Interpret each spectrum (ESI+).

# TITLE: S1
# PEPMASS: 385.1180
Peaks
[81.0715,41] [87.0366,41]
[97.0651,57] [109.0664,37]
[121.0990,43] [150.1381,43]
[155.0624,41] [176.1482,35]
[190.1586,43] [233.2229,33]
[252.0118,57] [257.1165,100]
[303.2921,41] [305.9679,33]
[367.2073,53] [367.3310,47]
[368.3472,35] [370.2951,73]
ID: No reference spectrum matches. No confident formula. Retention 6.8 min.

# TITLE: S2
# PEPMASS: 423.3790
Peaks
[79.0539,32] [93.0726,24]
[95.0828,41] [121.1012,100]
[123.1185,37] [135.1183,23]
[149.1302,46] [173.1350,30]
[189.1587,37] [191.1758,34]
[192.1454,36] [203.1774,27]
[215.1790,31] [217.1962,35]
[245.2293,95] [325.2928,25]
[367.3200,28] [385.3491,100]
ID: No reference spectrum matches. No confident formula. Retention 6.8 min.

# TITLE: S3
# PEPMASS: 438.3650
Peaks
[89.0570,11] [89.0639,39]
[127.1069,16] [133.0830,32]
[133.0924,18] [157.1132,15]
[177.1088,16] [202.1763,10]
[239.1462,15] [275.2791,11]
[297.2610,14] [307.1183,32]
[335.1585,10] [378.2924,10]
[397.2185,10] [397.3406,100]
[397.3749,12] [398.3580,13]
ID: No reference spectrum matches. No confident formula. Retention 6.9 min.

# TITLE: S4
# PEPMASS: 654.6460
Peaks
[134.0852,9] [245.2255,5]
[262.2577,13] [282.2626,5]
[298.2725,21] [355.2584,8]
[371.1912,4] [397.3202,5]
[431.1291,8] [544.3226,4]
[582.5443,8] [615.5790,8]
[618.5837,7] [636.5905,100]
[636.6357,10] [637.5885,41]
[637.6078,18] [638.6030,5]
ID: Likely inorganic or metal-containing ion. This scan alone may not settle the call. Confidence 0.76. Retention 6.9 min.

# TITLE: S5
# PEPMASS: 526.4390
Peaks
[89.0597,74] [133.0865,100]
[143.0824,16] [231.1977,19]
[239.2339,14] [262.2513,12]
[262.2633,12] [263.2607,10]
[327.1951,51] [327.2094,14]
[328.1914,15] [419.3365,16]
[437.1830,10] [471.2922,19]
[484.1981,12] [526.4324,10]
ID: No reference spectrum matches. No confident formula. Retention 6.9 min.

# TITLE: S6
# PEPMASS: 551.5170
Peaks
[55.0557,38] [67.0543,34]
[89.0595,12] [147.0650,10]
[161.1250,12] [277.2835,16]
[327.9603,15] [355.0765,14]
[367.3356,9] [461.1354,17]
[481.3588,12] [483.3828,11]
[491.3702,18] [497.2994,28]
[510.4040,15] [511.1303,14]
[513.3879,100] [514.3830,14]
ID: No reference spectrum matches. No confident formula. Retention 6.9 min.

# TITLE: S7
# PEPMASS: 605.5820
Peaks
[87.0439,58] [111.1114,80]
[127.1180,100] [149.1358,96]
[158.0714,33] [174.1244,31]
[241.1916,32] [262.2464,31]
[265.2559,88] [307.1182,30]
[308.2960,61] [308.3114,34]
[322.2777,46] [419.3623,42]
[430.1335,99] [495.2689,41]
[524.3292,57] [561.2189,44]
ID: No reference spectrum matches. No confident formula. Retention 6.9 min.

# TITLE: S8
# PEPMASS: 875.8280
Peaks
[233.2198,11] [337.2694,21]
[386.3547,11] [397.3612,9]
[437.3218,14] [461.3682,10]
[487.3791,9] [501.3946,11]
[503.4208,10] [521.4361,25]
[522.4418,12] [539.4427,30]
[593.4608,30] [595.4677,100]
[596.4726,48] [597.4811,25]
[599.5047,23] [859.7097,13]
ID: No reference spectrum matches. No confident formula. Retention 7.0 min.

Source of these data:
Study organism: Lecanicillium psalliotae
Acquired on: Xevo TQ MS
Sample metadata: strain: H35
Study: L psaliote H35 pure compared on three substrates
